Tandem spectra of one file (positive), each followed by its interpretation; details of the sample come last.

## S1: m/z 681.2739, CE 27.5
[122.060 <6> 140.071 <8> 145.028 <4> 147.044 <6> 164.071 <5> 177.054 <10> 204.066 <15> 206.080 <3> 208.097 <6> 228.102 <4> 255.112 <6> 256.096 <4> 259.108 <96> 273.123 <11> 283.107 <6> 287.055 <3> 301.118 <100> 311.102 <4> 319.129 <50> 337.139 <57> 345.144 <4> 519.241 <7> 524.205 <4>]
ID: Fragments with one fitting formula: 140.071 C7H10NO2+, 122.060 C7H8NO+.

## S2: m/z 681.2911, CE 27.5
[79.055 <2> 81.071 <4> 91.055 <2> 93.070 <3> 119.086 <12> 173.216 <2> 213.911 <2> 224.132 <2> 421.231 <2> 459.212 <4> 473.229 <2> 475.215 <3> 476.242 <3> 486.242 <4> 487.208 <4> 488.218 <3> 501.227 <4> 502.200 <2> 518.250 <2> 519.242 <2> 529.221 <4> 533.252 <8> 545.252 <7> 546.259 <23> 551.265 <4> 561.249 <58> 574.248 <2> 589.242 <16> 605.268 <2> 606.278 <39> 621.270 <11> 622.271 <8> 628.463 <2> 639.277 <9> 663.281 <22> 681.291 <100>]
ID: Best ion formula, uncertain: C38H41N4O8+. Likely class: Tetrapyrroles and derivatives.
Peak assignments: 81.071 C6H9+; 93.070 C7H9+; 119.086 C9H11+; 488.218 C28H30N3O5+; 533.252 C30H35N3O6+•; 546.259 C31H36N3O6+; 589.242 C32H35N3O8+•; 621.270 C36H37N4O6+ (C2H4O2 lost); 663.281 C38H39N4O7+ (H2O lost); 681.291 C38H41N4O8+ (precursor)

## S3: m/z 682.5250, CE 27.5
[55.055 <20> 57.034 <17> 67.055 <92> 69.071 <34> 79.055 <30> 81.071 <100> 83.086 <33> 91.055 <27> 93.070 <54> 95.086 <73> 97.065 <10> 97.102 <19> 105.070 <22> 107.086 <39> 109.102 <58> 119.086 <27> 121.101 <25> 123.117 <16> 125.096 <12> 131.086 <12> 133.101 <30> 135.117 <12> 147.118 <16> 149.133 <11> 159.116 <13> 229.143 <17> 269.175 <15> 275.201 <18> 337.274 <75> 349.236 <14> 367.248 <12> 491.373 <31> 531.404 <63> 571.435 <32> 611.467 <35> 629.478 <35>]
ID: Best ion formula, uncertain: C39H72NO8+.
Peak assignments: 55.055 C4H7+; 57.034 C3H5O+; 67.055 C5H7+; 69.071 C5H9+; 79.055 C6H7+; 81.071 C6H9+; 83.086 C6H11+; 91.055 C7H7+; 93.070 C7H9+; 95.086 C7H11+; 97.065 C6H9O+; 97.102 C7H13+; 105.070 C8H9+; 107.086 C8H11+; 109.102 C8H13+; 119.086 C9H11+; 121.101 C9H13+; 123.117 C9H15+; 125.096 C8H13O+; 131.086 C10H11+; 133.101 C10H13+; 135.117 C10H15+; 147.118 C11H15+; 149.133 C11H17+; 159.116 C12H15+; 229.143 C12H21O4+; 269.175 C15H25O4+; 275.201 C18H27O2+; 337.274 C21H37O3+; 367.248 C21H35O5+; 491.373 C30H51O5+; 571.435 C36H59O5+; 611.467 C39H63O5+ (H9NO3 lost); 629.478 C39H65O6+ (2 H2O + NH3 lost)

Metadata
Organism listed for the study: Astragalus membranaceus
Mass spectrometer: Q Exactive
Project: Reference metabolome of Astragalus membranaceus, several tissues, redundant spectra removed
